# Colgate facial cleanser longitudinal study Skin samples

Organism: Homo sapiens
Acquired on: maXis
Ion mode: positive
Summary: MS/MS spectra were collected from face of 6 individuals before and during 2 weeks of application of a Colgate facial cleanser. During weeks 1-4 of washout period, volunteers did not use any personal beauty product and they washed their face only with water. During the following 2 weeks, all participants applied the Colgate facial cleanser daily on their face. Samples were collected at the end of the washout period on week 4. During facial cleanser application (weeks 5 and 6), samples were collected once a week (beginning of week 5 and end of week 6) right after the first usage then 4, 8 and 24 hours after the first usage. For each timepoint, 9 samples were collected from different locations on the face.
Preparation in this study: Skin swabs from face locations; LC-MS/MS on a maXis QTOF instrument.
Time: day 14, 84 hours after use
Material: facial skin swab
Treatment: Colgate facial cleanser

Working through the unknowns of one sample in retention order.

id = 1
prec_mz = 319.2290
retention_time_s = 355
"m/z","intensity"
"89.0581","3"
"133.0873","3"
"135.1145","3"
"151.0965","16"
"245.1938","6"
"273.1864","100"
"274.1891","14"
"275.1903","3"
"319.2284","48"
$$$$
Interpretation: Ion C20H31O3+, likely [M+H]+ of C20H30O3; structure open. This scan alone may not settle the call. Estimated probability 0.77.
Structure candidates for C20H30O3 [M+H]+, most likely first: ethyl 8-(4-tert-butylphenyl)-8-oxooctanoate, CCOC(=O)CCCCCCC(=O)c1ccc(C(C)(C)C)cc1 (0.11); ethyl 7-oxo-7-(4-pentylphenyl)heptanoate, CCCCCc1ccc(C(=O)CCCCCC(=O)OCC)cc1 (0.07); not listed (0.82)
Annotated peaks: 273.1864: C18H25O2+ (loss of C2H6O); 319.2284: precursor

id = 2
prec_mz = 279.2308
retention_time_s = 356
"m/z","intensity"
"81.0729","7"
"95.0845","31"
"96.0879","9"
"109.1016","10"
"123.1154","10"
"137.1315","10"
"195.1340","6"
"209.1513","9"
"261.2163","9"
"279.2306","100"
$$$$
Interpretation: The ion is C18H31O2+. This scan alone may not settle the call. Estimated probability 0.98.
Annotated peaks: 95.0845: C7H11+; 109.1016: C8H13+; 123.1154: C9H15+; 137.1315: C10H17+; 279.2306: precursor

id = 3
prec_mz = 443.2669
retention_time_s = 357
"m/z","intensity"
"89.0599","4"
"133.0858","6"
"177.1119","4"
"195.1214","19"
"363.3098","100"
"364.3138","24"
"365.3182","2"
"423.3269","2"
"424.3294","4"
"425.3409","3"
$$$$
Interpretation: [M+H]+ of C20H42O8S; probably CCCCCCCCCCCCOCCOCCOCCOCCOS(=O)(=O)O or a near isomer. Likely class: Organic sulfuric acids and derivatives. Estimated probability 0.75.
Structure candidates for C20H42O8S [M+H]+, most likely first: CCCCCCCCCCCCOCCOCCOCCOCCOS(=O)(=O)O (0.75); not listed (0.25)
Annotated peaks: 133.0858: C6H13O3+; 363.3098: C20H43O5+ (loss of SO3)

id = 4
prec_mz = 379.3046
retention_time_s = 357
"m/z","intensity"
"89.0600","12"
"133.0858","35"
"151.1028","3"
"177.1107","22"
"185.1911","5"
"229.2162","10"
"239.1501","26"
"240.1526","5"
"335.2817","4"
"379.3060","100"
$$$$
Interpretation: [M+H]+ of C20H42O6; a weak lead is 2-[2-[2-[2-(2-decoxyethoxy)ethoxy]ethoxy]ethoxy]ethanol, CCCCCCCCCCOCCOCCOCCOCCOCCO or something close to it. Likely class: Organooxygen compounds. Estimated probability 0.50.
Structure candidates for C20H42O6 [M+H]+, most likely first: 2-[2-[2-[2-(2-decoxyethoxy)ethoxy]ethoxy]ethoxy]ethanol, CCCCCCCCCCOCCOCCOCCOCCOCCO (0.50); CCCCCCC(C)CCOCCOCCOCCOCCOCCO (0.04); not listed (0.46)
Annotated peaks: 89.0600: C4H9O2+; 133.0858: C6H13O3+; 177.1107: C8H17O4+; 185.1911: C12H25O+; 229.2162: C14H29O2+; 239.1501: C10H23O6+; 379.3060: precursor

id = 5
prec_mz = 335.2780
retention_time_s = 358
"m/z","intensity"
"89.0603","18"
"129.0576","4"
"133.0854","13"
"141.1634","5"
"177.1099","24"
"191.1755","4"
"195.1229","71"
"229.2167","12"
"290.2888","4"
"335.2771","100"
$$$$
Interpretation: Ion C18H39O5+, likely [M+H]+ of C18H38O5; structure open. Likely class: Organooxygen compounds. This scan alone may not settle the call. Estimated probability 0.88.
Structure candidates for C18H38O5 [M+H]+, most likely first: 2-[2-[2-(2-decoxyethoxy)ethoxy]ethoxy]ethanol, CCCCCCCCCCOCCOCCOCCOCCO (0.30); 2-[2-[2-[2-(2-methylnonoxy)ethoxy]ethoxy]ethoxy]ethanol, CCCCCCCC(C)COCCOCCOCCOCCO (0.05); 2-[2-[2-[2-(4-methylnonoxy)ethoxy]ethoxy]ethoxy]ethanol, CCCCCC(C)CCCOCCOCCOCCOCCO (0.03); 2-[2-[2-[2-(3-methylnonoxy)ethoxy]ethoxy]ethoxy]ethanol, CCCCCCC(C)CCOCCOCCOCCOCCO (0.03); 2-[2-[2-(2-decan-5-yloxyethoxy)ethoxy]ethoxy]ethanol, CCCCCC(CCCC)OCCOCCOCCOCCO (0.03); not listed (0.56)
Annotated peaks: 141.1634: C10H21+; 195.1229: C8H19O5+; 229.2167: C14H29O2+; 335.2771: precursor

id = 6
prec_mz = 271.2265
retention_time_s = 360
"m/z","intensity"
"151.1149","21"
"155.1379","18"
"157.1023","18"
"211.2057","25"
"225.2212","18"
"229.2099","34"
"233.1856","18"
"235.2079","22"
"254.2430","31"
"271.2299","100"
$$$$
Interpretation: Precursor loses CH2O2 to 225.2212, C2H4O2 to 211.2057.

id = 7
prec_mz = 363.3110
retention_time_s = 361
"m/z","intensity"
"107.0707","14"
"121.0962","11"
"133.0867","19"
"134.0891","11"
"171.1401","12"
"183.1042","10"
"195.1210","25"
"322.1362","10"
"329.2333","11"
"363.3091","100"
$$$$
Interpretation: [M+H]+ of C20H42O5; a weak lead is 3,6,9,12-Tetraoxatetracosan-1-ol, CCCCCCCCCCCCOCCOCCOCCOCCO or something close to it.

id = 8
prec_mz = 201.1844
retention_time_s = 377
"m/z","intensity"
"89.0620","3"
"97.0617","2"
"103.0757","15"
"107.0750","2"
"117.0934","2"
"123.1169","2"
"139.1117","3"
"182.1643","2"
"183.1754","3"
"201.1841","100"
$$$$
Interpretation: Ion C12H25O2+, likely [M+H]+ of C12H24O2; structure open. Likely class: Fatty Acyls. This scan alone may not settle the call. Estimated probability 0.92.
Annotated peaks: 103.0757: C5H11O2+ (loss of C7H14); 123.1169: C9H15+ (loss of C3H10O2); 139.1117: C9H15O+ (loss of C3H10O); 183.1754: C12H23O+ (loss of H2O); 201.1841: precursor

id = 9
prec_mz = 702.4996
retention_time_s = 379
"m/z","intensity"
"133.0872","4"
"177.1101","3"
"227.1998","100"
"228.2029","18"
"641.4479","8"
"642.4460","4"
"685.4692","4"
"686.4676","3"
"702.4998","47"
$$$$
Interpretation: [M+NH4]+ of C34H68O13; probably CCCCCCCCCCCC(=O)OCCOCCOCCOCCOCCOCCOCCOCCOCCOCCOCCO or a near isomer. Likely class: Fatty Acyls. Estimated probability 0.74.
Structure candidates for C34H68O13 [M+NH4]+, most likely first: CCCCCCCCCCCC(=O)OCCOCCOCCOCCOCCOCCOCCOCCOCCOCCOCCO (0.74); not listed (0.26)
Annotated peaks: 227.1998: C14H27O2+; 641.4479: C32H65O12+ (loss of C2H7NO); 685.4692: C34H69O13+ (loss of NH3); 702.4998: precursor

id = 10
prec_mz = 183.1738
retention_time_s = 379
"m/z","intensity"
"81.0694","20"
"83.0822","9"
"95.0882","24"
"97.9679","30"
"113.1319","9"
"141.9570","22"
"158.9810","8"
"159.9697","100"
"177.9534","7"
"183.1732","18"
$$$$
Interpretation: The ion is C12H23O+. This scan alone may not settle the call. Much of the strong signal is not assigned to this ion.

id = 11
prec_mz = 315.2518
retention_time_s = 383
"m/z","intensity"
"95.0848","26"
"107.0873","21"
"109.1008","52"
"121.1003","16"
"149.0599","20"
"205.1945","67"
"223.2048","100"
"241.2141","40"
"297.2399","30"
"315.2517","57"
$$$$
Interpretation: A weak lead: MG 15:1, C18H34O4, [M+H]+. This scan alone may not settle the call. Estimated probability 0.54.
Annotated peaks: 95.0848: C7H11+; 109.1008: C8H13+; 121.1003: C9H13+; 205.1945: C15H25+; 223.2048: C15H27O+ (loss of C3H8O3); 241.2141: C15H29O2+ (loss of C3H6O2); 297.2399: C18H33O3+ (loss of H2O); 315.2517: precursor

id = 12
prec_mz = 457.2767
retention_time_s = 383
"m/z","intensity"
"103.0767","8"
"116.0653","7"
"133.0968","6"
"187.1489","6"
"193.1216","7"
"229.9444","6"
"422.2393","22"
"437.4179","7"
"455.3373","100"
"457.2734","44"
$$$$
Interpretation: Best ion formula, uncertain: C22H42NaO8+. This scan alone may not settle the call.

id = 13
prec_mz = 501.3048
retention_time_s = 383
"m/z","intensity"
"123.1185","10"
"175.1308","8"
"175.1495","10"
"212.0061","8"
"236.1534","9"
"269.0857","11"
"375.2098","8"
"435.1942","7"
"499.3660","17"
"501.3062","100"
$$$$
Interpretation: The ion is C24H46NaO9+. This scan alone may not settle the call.

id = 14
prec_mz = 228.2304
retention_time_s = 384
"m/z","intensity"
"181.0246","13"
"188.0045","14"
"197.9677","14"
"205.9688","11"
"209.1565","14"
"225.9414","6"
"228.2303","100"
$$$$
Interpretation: Best ion formula, uncertain: C14H30NO+. This scan alone may not settle the call.

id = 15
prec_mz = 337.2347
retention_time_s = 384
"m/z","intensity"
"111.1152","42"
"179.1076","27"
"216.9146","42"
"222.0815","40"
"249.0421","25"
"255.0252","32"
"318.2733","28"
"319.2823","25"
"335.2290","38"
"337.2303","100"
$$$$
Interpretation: Best ion formula, uncertain: C20H33O4+. This scan alone may not settle the call.

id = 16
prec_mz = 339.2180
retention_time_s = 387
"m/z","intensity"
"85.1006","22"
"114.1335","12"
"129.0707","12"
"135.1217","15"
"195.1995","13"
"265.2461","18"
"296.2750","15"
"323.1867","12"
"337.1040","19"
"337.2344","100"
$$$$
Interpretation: Best ion formula, uncertain: C16H35O5S+. This scan alone may not settle the call. Much of the strong signal is not assigned to this ion.

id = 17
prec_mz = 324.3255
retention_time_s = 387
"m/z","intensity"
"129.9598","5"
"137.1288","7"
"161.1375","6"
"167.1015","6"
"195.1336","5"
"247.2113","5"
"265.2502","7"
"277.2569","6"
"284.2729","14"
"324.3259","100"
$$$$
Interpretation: Best ion formula, uncertain: C21H42NO+. This scan alone may not settle the call.

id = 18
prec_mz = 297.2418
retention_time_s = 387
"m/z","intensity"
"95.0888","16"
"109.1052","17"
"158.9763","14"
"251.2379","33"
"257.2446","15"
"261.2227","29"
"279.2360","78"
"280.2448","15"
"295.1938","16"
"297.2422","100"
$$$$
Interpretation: The ion is C18H33O3+. Much of the strong signal is not assigned to this ion.

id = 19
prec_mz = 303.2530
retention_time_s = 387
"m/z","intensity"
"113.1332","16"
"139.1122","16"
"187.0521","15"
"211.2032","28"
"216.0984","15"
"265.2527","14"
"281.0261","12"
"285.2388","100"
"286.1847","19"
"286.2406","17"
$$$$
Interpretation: The ion is C17H35O4+.

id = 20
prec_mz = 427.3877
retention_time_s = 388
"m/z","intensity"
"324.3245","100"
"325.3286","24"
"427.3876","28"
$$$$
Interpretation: [M+H]+ of C25H50N2O3; a weak lead is carboxymethyl-dimethyl-[3-(octadecanoylamino)propyl]azanium, CCCCCCCCCCCCCCCCCC(=O)NCCC[N+](C)(C)CC(=O)[O-] or something close to it. Estimated probability 0.60.
Structure candidates for C25H50N2O3 [M+H]+, most likely first: carboxymethyl-dimethyl-[3-(octadecanoylamino)propyl]azanium, CCCCCCCCCCCCCCCCCC(=O)NCCC[N+](C)(C)CC(=O)[O-] (0.60); CC(C)CCCCCCCCCCCCCCC(=O)NCCC[N+](C)(C)CC(=O)[O-] (0.04); not listed (0.36)
Annotated peaks: 324.3245: C21H42NO+; 427.3876: precursor

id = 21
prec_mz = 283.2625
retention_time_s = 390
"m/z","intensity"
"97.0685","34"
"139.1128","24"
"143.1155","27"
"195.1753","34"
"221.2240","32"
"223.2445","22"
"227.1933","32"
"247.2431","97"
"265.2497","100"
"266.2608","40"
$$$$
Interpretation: The ion is C18H35O2+.

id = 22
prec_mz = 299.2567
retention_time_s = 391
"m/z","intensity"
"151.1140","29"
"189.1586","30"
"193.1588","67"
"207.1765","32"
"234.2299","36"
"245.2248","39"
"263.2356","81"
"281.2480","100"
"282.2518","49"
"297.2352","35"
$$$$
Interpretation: The ion is C18H35O3+.

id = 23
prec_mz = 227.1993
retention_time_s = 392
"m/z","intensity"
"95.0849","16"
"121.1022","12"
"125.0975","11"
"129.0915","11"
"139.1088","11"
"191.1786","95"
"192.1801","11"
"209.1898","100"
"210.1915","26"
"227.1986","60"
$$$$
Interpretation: [M+H]+ of C14H26O2; a weak lead is delta-Tetradecalactone, CCCCCCCCCC1CCCC(=O)O1 or something close to it. Likely class: Lactones. Estimated probability 0.51.
Structure candidates for C14H26O2 [M+H]+, most likely first: delta-Tetradecalactone, CCCCCCCCCC1CCCC(=O)O1 (0.36); gamma-Tetradecalactone, CCCCCCCCCCC1CCC(=O)O1 (0.07); 8-heptyloxocan-2-one, CCCCCCCC1CCCCCC(=O)O1 (0.04); not listed (0.53)
Annotated peaks: 95.0849: C7H11+; 121.1022: C9H13+; 129.0915: C7H13O2+ (loss of C7H14); 191.1786: C14H23+ (loss of 2 H2O); 209.1898: C14H25O+ (loss of H2O); 227.1986: precursor

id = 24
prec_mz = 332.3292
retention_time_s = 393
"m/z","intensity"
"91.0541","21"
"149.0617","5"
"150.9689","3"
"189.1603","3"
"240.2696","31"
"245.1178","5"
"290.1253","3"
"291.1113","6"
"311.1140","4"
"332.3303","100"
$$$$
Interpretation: [M]+ of C23H42N; a weak lead is Benzyl-dimethyl-tetradecylammonium, CCCCCCCCCCCCCC[N+](C)(C)Cc1ccccc1 or something close to it. Estimated probability 0.61.
Structure candidates, most likely first: Benzyl-dimethyl-tetradecylammonium, CCCCCCCCCCCCCC[N+](C)(C)Cc1ccccc1 as [M]+ (0.61); N-benzylhexadecan-1-amine, CCCCCCCCCCCCCCCCNCc1ccccc1 as [M+H]+ (0.05); Piptamine(antibiotic), CCCCCCCCCCCCCCCN(C)Cc1ccccc1 as [M+H]+ (0.05); not listed (0.29)
Annotated peaks: 91.0541: C7H7+; 240.2696: C16H34N+ (loss of C7H8); 332.3303: precursor

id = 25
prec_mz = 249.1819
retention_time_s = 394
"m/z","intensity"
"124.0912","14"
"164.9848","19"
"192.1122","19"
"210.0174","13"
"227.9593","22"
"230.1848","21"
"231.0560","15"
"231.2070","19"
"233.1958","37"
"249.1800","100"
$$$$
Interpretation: Best ion formula, uncertain: C14H26NaO2+. This scan alone may not settle the call.

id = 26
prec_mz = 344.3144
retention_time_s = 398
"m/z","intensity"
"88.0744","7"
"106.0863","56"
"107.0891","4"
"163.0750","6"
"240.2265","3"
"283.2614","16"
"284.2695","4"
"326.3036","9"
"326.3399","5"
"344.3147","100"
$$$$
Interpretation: [M+H]+ of C20H41NO3; probably N,N-bis(2-hydroxyethyl)hexadecanamide, CCCCCCCCCCCCCCCC(=O)N(CCO)CCO or a near isomer. Likely class: Fatty Acyls. Estimated probability 0.75.
Structure candidates for C20H41NO3 [M+H]+, most likely first: N,N-bis(2-hydroxyethyl)hexadecanamide, CCCCCCCCCCCCCCCC(=O)N(CCO)CCO (0.75); not listed (0.25)
Annotated peaks: 88.0744: C4H10NO+; 106.0863: C4H12NO2+; 283.2614: C18H35O2+ (loss of C2H7NO); 326.3036: C20H40NO2+ (loss of H2O); 344.3147: precursor

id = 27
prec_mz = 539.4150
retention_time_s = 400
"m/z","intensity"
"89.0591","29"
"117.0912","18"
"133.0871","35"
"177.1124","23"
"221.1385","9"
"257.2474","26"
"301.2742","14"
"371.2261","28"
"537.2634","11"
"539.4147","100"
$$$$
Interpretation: Ion C28H59O9+, likely [M+H]+ of C28H58O9; structure open. Likely class: Organooxygen compounds. Estimated probability 0.90.
Structure candidates for C28H58O9 [M+H]+, most likely first: Octaethylene glycol monododecyl ether, CCCCCCCCCCCCOCCOCCOCCOCCOCCOCCOCCOCCO (0.46); CCCCCCOCCOCCOCCOCCOCCOCCOCCOCCOCCCCCC (0.12); CCCCCCCOCCOCCOCCOCCOCCOCCOCCOCCOCCCCC (0.05); CCCCCCCCCCCCC(O)COCCOCCOCCOCCOCCOCCOCCO (0.04); not listed (0.33)
Annotated peaks: 89.0591: C4H9O2+; 117.0912: C6H13O2+; 177.1124: C8H17O4+; 221.1385: C10H21O5+; 257.2474: C16H33O2+; 301.2742: C18H37O3+; 371.2261: C16H35O9+; 539.4147: precursor

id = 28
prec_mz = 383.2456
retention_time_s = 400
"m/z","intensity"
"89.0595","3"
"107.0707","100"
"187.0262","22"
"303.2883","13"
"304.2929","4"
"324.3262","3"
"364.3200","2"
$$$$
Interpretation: [M+H]+ of C18H38O6S; probably 2-(2-tetradecoxyethoxy)ethyl hydrogen sulfate, CCCCCCCCCCCCCCOCCOCCOS(=O)(=O)O or a near isomer. Likely class: Organic sulfuric acids and derivatives. Estimated probability 0.75.
Structure candidates for C18H38O6S [M+H]+, most likely first: 2-(2-tetradecoxyethoxy)ethyl hydrogen sulfate, CCCCCCCCCCCCCCOCCOCCOS(=O)(=O)O (0.75); not listed (0.25)
Annotated peaks: 107.0707: C4H11O3+; 187.0262: C4H11O6S+; 303.2883: C18H39O3+ (loss of SO3)

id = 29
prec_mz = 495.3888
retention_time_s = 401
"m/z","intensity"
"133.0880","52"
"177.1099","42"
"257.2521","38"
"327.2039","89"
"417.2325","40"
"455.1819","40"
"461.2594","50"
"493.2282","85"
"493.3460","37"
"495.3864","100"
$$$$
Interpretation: Best ion formula, uncertain: C26H55O8+. Much of the strong signal is not assigned to this ion.

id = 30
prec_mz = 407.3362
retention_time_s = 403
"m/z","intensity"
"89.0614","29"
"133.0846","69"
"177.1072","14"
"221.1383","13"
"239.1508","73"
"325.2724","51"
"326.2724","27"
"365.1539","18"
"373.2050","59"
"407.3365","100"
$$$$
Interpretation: The ion is C22H47O6+.

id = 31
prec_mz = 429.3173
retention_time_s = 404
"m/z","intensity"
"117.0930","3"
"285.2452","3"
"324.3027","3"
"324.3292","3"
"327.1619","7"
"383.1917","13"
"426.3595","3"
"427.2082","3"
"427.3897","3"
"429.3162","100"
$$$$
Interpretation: The ion is C22H46NaO6+. This ion alone may not settle the call.

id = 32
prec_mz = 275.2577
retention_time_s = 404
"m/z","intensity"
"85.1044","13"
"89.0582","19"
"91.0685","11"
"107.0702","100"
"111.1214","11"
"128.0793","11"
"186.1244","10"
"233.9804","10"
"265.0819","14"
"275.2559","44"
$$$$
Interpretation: Ion C16H35O3+, likely [M+H]+ of C16H34O3; structure open. Likely class: Organooxygen compounds. Estimated probability 0.89.
Structure candidates for C16H34O3 [M+H]+, most likely first: 2-(2-dodecoxyethoxy)ethanol, CCCCCCCCCCCCOCCOCCO (0.46); not listed (0.54)
Annotated peaks: 107.0702: C4H11O3+; 275.2559: precursor

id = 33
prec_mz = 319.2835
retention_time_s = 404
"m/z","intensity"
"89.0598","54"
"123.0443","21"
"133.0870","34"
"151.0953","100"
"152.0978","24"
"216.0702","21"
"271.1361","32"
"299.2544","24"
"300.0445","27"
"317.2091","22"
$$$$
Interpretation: Ion C18H39O4+, likely [M+H]+ of C18H38O4; structure open.

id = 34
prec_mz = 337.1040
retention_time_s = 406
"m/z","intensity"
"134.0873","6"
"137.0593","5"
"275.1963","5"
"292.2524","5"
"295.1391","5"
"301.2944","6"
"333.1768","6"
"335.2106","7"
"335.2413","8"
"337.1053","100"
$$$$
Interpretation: Best ion formula, uncertain: C18H18NaO5+. This ion alone may not settle the call.
